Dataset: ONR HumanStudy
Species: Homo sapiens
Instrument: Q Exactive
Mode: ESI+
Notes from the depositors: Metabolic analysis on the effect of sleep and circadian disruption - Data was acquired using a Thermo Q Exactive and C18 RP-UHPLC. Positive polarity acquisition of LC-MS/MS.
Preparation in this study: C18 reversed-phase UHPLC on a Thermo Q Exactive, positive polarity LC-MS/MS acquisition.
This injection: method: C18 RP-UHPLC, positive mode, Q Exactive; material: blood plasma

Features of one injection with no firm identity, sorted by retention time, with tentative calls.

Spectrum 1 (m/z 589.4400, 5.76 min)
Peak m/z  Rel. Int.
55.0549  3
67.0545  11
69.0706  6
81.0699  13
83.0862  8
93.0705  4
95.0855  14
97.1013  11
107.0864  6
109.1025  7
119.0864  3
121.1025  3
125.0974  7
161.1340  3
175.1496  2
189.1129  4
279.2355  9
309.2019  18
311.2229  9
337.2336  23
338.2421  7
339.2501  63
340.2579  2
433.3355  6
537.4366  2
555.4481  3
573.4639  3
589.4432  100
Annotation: Low-mass fragments fit 107.0864 C8H11+, 97.1013 C7H13+, 95.0855 C7H11+, 93.0705 C7H9+, 83.0862 C6H11+, 81.0699 C6H9+, 69.0706 C5H9+, 67.0545 C5H7+, 55.0549 C4H7+. Ranked ion formulas (unconfirmed): C31H61N2O8+ (83% of fragment height).

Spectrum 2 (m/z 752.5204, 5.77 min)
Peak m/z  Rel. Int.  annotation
57.0707  5  C4H9+
67.0545  8  C5H7+
69.0707  5  C5H9+
71.0858  6  C5H11+
81.0700  10  C6H9+
85.1019  3
86.0964  49  C5H12N+
95.0854  12  C7H11+
109.1021  4  C8H13+
146.9817  100  C2H5NaO4P+
184.0732  57
547.4810  5
569.4523  17
570.4554  10
693.4412  7
694.4634  5
752.5306  3
Annotation: Ion C40H76NNaO8P+, likely [M+Na]+ of C40H76NO8P; structure open. Class: Glycerophospholipids. Confidence 0.89.

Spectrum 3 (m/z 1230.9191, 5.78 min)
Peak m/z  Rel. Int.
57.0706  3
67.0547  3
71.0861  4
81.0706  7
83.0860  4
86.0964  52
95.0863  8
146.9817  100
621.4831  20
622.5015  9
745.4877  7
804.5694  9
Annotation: Low-mass fragments fit 95.0863 C7H11+, 86.0964 C5H12N+, 81.0706 C6H9+. Often a marker: 86.0964 (leucine or isoleucine immonium); isomers are possible.
